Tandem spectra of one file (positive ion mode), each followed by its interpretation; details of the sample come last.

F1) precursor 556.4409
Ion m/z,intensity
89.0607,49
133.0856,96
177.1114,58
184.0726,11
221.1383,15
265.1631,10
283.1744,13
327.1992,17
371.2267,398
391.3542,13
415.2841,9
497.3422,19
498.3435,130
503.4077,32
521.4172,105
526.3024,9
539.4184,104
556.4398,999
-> [M+NH4]+ of C28H58O9; a weak lead is Octaethylene glycol monododecyl ether, CCCCCCCCCCCCOCCOCCOCCOCCOCCOCCOCCOCCO or something close to it. Class: Organooxygen compounds. RT = 1.5 min.
Assigned peaks: 89.0607 C4H9O2+; 133.0856 C6H13O3+; 177.1114 C8H17O4+; 371.2267 C16H35O9+; 539.4184 C28H59O9+ loss of NH3; 556.4398 C28H62NO9+ precursor
Chance of each structure for C28H58O9 [M+NH4]+: 0.60 Octaethylene glycol monododecyl ether, CCCCCCCCCCCCOCCOCCOCCOCCOCCOCCOCCOCCO; 0.03 CCCCCCCCCCC(C)OCCOCCOCCOCCOCCOCCOCCOCCO (in silico); 0.37 something else

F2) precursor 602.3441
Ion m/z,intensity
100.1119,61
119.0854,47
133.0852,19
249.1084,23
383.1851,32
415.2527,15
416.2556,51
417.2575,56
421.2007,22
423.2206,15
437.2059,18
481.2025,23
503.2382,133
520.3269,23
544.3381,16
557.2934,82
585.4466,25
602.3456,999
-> Low-mass fragments fit 119.0854 C9H11+, 100.1119 C6H14N+. No formula scored well. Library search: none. RT = 1.6 min

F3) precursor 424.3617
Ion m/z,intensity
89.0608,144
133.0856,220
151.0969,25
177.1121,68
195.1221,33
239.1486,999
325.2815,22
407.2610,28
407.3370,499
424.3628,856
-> Likely Laureth-5, CCCCCCCCCCCCOCCOCCOCCOCCOCCO or a close isomer (C22H46O6, [M+NH4]+). Class: Organooxygen compounds. RT = 1.7 min.
Assigned peaks: 239.1486 C10H23O6+; 407.3370 C22H47O6+ loss of NH3; 424.3628 C22H50NO6+ precursor
Chance of each structure for C22H46O6 [M+NH4]+: 0.78 Laureth-5, CCCCCCCCCCCCOCCOCCOCCOCCOCCO; 0.04 CCCCCCCCCCC(C)OCCOCCOCCOCCOCCO; 0.18 something else

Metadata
Sample origin: Homo sapiens
Clinical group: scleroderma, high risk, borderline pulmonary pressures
Treatment: rest
Method: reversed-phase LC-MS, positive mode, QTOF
Material: plasma
Title: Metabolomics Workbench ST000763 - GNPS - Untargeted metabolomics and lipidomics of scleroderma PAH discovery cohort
